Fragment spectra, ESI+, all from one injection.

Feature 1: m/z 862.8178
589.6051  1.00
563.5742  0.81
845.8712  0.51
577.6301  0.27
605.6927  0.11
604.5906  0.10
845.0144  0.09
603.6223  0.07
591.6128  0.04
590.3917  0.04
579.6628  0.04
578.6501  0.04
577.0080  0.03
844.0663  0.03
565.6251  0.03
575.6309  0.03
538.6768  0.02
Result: Best ion formula, uncertain: C55H108NO5+. A better scan would help confirm this. RT 4333 s.

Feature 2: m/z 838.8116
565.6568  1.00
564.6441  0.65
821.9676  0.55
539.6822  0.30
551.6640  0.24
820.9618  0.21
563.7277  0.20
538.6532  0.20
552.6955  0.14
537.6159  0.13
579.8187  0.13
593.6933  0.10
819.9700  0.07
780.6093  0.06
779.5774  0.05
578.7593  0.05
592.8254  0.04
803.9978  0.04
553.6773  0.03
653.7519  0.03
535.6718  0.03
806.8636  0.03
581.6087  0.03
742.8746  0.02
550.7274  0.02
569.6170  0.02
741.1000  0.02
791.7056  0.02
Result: Best ion formula, uncertain: C53H106NO5+. The selected precursor is its M+2 isotope peak. RT 4337 s.

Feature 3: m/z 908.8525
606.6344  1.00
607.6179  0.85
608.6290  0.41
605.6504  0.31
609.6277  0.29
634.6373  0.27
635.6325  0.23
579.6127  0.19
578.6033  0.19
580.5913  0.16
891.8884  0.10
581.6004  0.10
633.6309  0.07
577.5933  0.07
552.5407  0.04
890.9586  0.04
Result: Best ion formula, uncertain: C57H112NO6+. The selected precursor is its M+2 isotope peak. RT 4350 s.

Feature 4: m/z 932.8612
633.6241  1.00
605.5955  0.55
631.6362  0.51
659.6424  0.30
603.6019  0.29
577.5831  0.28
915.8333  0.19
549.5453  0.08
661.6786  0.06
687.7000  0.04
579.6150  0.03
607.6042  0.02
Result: Best ion formula, uncertain: C59H114NO6+. A better scan would help confirm this. RT 4355 s.

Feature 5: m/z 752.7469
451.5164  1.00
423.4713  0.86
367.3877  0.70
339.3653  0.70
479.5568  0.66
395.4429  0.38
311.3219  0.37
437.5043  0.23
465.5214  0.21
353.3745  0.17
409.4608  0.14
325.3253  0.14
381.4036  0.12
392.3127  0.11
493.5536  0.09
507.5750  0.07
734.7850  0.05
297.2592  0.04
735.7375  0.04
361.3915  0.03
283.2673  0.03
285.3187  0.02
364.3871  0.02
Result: Best ion formula, uncertain: C48H98NO4+. A better scan would help confirm this. Much of the strong signal is not assigned to this ion. RT 4347 s.

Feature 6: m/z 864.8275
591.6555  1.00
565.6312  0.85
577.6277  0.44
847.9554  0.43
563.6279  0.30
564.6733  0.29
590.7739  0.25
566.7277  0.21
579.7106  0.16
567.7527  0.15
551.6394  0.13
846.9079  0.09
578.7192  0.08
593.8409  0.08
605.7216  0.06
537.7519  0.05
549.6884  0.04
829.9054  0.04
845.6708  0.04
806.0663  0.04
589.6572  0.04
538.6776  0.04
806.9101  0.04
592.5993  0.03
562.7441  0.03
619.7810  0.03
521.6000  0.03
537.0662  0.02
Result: Best ion formula, uncertain: C55H108NO5+. The selected precursor is its M+2 isotope peak. RT 4351 s.

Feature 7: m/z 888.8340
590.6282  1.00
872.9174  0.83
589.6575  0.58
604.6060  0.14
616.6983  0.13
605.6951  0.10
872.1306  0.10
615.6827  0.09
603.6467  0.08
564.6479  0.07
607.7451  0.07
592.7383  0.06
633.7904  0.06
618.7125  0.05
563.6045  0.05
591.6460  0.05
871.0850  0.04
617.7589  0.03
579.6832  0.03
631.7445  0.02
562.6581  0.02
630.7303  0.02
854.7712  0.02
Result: Best ion formula, uncertain: C57H110NO5+. A better scan would help confirm this. RT 4344 s.

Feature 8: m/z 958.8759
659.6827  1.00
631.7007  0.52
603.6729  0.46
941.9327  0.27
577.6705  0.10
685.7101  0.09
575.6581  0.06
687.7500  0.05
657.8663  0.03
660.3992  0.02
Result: Best ion formula, uncertain: C61H116NO6+. A better scan would help confirm this. RT 4346 s.

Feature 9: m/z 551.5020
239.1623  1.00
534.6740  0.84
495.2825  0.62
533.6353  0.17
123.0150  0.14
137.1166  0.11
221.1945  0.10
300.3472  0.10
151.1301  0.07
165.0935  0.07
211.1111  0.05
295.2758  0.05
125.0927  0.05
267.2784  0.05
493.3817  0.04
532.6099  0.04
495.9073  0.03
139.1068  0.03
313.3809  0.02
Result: Best ion formula, uncertain: C35H67O4+. RT 4334 s.

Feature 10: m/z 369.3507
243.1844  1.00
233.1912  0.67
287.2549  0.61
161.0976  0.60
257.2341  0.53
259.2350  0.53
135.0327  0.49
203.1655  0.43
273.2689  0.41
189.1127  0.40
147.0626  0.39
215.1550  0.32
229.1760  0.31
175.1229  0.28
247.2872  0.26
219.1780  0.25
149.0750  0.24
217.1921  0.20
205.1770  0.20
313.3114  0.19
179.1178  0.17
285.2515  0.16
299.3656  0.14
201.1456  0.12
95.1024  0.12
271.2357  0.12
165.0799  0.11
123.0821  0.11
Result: Composition C27H45+; not identified further. A better scan would help confirm this. Much of the strong signal is not assigned to this ion. RT 4351 s.

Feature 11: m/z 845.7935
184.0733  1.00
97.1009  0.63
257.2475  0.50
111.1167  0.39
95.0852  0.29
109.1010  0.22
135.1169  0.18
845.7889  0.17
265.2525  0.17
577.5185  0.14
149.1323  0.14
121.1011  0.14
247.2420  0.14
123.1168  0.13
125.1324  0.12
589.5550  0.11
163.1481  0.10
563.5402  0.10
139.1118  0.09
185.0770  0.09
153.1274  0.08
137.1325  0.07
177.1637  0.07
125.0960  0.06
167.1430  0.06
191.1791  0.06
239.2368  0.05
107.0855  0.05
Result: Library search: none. No confident formula. Small ions: 167.1430 C11H19O+, 163.1481 C12H19+, 153.1274 C10H17O+, 149.1323 C11H17+, 139.1118 C9H15O+, 137.1325 C10H17+, 135.1169 C10H15+, 125.1324 C9H17+, 125.0960 C8H13O+, 123.1168 C9H15+, 121.1011 C9H13+, 111.1167 C8H15+, 109.1010 C8H13+, 107.0855 C8H11+, 97.1009 C7H13+, 95.0852 C7H11+. RT 4339 s.

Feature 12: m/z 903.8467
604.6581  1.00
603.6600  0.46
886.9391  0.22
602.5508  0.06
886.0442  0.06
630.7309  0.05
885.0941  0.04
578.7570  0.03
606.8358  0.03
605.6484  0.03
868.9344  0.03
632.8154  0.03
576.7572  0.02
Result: Best ion formula, uncertain: C57H111N2O5+. Another ion of the same compound would help confirm this. RT 4343 s.

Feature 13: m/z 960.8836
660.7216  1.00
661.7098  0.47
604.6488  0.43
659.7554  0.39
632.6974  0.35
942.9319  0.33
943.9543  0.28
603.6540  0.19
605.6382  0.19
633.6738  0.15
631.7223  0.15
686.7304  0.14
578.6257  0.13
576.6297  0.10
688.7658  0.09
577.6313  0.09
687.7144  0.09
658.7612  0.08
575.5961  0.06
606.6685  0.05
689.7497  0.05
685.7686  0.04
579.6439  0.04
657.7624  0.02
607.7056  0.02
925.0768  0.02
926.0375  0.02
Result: Best ion formula, uncertain: C61H116NO6+. The selected precursor is its M+2 isotope peak. RT 4352 s.

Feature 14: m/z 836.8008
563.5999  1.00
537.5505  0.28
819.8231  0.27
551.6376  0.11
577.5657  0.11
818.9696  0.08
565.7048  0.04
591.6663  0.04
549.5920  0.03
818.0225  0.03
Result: Best ion formula, uncertain: C53H106NO5+. A better scan would help confirm this. RT 4335 s.

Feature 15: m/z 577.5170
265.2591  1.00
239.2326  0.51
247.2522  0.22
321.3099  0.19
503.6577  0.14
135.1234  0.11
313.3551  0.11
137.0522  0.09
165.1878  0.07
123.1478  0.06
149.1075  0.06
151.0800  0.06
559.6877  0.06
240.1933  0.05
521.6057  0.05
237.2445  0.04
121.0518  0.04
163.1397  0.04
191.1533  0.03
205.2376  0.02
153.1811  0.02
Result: Best ion formula, uncertain: C37H69O4+. A better scan would help confirm this. Much of the strong signal is not assigned to this ion. RT 4341 s.

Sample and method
Source: Homo sapiens
Instrument: LTQ Orbitrap Velos
Preparation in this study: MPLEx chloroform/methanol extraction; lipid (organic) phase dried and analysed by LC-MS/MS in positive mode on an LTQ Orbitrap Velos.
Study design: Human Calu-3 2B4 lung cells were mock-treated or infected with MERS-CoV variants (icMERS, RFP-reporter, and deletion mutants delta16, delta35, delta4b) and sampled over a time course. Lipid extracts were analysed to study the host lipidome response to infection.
Material: Calu-3 2B4 cells
Treatment: mock infection
Time: 18 hours
Method: lipidomics, positive mode
Project: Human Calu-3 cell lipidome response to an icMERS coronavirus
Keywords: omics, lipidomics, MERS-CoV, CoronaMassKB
